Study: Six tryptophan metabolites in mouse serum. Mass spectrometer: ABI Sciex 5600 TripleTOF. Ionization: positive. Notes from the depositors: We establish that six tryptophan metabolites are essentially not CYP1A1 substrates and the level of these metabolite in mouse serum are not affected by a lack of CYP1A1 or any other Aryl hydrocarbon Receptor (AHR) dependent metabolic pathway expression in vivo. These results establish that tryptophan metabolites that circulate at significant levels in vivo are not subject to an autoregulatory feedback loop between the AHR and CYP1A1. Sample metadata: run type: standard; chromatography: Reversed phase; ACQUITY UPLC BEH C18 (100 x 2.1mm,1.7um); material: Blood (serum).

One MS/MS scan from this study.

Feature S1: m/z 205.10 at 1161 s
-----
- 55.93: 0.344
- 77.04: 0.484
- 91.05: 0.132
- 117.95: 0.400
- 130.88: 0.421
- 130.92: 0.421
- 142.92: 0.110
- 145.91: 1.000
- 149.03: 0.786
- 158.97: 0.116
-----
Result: Likely inorganic or metal-containing ion. This scan alone may not settle the call.
